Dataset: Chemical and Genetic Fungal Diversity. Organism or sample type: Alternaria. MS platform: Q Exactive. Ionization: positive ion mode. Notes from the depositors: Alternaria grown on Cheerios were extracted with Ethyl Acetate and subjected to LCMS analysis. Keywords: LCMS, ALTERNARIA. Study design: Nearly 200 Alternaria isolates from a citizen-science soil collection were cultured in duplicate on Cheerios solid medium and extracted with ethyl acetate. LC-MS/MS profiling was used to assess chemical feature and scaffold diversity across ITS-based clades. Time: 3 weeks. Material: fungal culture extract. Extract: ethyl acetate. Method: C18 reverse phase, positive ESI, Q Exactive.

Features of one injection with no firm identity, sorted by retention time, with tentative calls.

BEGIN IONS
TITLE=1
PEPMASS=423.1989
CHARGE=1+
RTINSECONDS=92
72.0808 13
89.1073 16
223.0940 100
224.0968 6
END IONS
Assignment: Ion formula probably C20H32NaO8+. This ion alone may not settle the call.

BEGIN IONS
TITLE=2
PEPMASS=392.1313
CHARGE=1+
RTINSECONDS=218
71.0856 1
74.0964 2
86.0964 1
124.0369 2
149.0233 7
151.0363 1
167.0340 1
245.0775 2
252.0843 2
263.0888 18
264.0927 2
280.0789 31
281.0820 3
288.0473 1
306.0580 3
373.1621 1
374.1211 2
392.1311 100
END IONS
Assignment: Fragments: 280.0789 C11H15NNaO6+, 263.0888 C12H16NaO5+, 149.0233 C8H5O3+. Ion formula probably C17H23NNaO8+.

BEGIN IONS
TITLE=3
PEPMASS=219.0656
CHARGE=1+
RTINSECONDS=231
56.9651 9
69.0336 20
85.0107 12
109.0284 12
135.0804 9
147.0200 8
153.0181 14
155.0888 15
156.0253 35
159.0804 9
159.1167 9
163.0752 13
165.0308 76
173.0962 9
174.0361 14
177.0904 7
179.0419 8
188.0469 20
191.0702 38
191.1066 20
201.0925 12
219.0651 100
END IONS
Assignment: Ion formula probably C12H11O4+. This scan alone may not settle the call.

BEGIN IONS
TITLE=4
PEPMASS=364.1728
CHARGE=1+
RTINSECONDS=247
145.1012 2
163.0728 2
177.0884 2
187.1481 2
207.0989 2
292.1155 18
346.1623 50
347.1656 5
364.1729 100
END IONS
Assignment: Fragments: 346.1623 C17H25NNaO5+, 292.1155 C13H19NNaO5+, 163.0728 C8H12NaO2+. Ion formula probably C17H27NNaO6+.

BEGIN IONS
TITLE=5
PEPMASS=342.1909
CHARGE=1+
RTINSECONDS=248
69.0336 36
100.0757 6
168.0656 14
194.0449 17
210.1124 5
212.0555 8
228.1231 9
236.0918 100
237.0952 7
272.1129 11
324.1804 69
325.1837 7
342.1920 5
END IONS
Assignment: Fragment formulas: 324.1804 C17H26NO5+, 272.1129 C12H18NO6+, 168.0656 C8H10NO3+, 69.0336 C4H5O+. Ion formula probably C17H28NO6+.

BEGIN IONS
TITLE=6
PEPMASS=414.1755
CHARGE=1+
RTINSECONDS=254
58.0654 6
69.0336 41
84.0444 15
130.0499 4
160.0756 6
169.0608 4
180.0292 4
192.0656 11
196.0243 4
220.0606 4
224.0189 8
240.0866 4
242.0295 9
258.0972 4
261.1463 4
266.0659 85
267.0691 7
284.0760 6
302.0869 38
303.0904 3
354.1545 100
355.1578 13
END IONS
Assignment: Assigned ions: 354.1545 C17H24NO7+, 266.0659 C12H12NO6+. Likely formula C19H27NO9 ([M+H]+, ion C19H28NO9+).

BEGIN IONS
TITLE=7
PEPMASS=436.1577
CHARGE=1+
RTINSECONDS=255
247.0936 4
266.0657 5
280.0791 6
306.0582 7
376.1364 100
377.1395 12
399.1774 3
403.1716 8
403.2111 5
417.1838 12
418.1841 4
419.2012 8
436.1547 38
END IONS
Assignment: Likely formula C19H27NO9 ([M+Na]+, ion C19H27NNaO9+). This ion alone may not settle the call.

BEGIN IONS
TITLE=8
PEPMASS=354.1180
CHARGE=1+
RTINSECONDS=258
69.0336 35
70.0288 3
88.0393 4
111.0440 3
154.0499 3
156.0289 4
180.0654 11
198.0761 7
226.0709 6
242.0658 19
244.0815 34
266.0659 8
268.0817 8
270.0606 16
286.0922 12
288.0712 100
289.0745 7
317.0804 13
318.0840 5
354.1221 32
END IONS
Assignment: Assigned ions: 288.0712 C11H14NO8+, 244.0815 C10H14NO6+, 242.0658 C10H12NO6+, 69.0336 C4H5O+. Likely formula C16H19NO8 ([M+H]+, ion C16H20NO8+).

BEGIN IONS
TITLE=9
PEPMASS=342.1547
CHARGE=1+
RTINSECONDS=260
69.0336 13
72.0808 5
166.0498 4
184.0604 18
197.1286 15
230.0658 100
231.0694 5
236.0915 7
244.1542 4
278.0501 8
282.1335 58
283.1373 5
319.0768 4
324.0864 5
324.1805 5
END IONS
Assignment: Main product ions: 282.1335 C14H20NO5+, 230.0658 C9H12NO6+, 184.0604 C8H10NO4+, 69.0336 C4H5O+. Ion formula probably C16H24NO7+.

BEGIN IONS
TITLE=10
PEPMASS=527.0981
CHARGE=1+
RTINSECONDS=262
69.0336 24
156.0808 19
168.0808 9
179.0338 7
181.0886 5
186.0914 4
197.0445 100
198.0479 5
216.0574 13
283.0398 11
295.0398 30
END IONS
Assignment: Fragments with one fitting formula: 156.0808 C11H10N+, 69.0336 C4H5O+.

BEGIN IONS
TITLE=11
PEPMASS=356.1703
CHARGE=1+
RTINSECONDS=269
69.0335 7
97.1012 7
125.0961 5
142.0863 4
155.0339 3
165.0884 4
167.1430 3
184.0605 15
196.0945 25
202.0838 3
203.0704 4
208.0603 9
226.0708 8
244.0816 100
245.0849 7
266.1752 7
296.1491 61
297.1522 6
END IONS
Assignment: Main product ions: 296.1491 C15H22NO5+, 244.0816 C10H14NO6+. Ion formula probably C17H26NO7+.

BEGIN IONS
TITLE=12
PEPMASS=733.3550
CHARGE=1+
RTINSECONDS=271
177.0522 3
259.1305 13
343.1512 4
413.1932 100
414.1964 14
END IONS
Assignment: No annotation.

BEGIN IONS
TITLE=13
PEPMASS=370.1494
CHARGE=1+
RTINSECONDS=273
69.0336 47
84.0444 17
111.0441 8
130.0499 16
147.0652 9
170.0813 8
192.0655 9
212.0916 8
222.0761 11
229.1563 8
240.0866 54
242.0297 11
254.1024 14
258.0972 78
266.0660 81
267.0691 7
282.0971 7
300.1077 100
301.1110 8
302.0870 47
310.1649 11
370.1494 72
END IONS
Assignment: Fragments: 300.1077 C13H18NO7+, 266.0660 C12H12NO6+. Likely formula C17H23NO8 ([M+H]+, ion C17H24NO8+).

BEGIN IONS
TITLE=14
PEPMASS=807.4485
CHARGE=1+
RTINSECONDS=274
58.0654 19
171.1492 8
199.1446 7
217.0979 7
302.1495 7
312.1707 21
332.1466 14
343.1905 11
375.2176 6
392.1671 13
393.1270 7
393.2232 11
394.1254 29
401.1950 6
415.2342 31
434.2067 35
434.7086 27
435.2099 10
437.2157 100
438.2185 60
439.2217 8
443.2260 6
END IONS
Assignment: Fragments with one fitting formula: 171.1492 C9H19N2O+, 58.0654 C3H8N+.

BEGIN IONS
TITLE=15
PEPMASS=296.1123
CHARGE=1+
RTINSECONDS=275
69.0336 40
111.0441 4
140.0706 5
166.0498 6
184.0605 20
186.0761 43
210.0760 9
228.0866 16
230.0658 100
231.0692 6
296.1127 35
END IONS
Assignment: Fragment formulas: 230.0658 C9H12NO6+, 186.0761 C8H12NO4+. Likely formula C14H17NO6 ([M+H]+, ion C14H18NO6+).

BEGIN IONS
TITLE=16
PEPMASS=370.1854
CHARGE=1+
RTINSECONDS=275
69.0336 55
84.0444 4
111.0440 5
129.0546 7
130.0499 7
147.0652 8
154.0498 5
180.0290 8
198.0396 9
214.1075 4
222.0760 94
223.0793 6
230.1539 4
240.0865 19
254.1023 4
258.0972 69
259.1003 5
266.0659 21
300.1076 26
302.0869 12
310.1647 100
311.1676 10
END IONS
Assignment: Likely formula C18H27NO7 ([M+H]+, ion C18H28NO7+). This scan alone may not settle the call.

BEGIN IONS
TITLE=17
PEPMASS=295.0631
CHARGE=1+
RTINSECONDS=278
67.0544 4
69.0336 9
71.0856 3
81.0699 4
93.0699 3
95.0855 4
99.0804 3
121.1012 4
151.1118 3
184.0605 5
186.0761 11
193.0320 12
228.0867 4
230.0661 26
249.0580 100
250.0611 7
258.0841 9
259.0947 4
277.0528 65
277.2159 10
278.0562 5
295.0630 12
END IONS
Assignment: Peaks explained: 277.0528 C14H13O4S+, 249.0580 C13H13O3S+, 193.0320 C10H9O2S+. [M+H]+ of C14H14O5S; a weak lead is MSA-2, COc1cc2cc(C(=O)CCC(=O)O)sc2cc1OC or something close to it.
Candidates for C14H14O5S [M+H]+, with the chance of each: MSA-2, COc1cc2cc(C(=O)CCC(=O)O)sc2cc1OC: 0.10 | something else: 0.90

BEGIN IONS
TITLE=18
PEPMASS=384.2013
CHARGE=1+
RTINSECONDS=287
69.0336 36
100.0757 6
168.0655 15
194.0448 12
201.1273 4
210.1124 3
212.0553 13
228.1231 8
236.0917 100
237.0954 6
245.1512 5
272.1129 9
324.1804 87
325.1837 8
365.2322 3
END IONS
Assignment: Assigned ions: 324.1804 C17H26NO5+, 236.0917 C12H14NO4+. Ion formula probably C19H30NO7+.

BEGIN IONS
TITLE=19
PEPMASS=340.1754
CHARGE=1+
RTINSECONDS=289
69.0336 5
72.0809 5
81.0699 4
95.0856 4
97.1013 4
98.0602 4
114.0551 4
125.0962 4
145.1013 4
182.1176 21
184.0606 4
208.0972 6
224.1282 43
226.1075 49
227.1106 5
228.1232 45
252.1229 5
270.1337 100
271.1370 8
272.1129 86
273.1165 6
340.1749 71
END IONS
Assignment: Peaks explained: 272.1129 C12H18NO6+, 270.1337 C13H20NO5+. Ion formula probably C17H26NO6+.

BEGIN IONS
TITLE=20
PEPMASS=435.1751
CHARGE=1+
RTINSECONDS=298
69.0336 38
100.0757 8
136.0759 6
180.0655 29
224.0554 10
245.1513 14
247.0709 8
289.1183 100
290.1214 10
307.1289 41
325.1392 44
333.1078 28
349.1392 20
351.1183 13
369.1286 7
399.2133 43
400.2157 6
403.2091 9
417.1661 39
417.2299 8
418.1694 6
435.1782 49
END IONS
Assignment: Mass differences fit C6H10O4 to 289.1183. Fragments with one fitting formula: 136.0759 C8H10NO+, 100.0757 C5H10NO+, 69.0336 C4H5O+.

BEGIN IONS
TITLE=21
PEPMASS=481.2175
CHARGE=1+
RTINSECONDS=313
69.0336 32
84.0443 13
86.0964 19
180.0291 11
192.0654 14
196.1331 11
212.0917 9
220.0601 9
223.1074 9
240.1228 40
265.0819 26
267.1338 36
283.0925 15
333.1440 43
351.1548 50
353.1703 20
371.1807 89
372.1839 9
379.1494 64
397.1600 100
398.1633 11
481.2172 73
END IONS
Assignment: Formula candidates: C23H33N2O9+ (94% of fragment height). Assuming C23H33N2O9+: main product ions: 397.1600 C18H25N2O8+, 371.1807 C17H27N2O7+.

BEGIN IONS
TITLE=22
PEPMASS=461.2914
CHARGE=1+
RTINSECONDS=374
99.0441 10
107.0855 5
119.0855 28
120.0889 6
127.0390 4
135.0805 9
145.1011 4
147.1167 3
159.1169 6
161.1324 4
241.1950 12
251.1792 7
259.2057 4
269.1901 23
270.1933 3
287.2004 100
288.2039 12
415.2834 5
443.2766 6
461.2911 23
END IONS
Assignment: Main product ions: 287.2004 C19H27O2+, 119.0855 C9H11+. Likely formula C27H40O6 ([M+H]+, ion C27H41O6+).
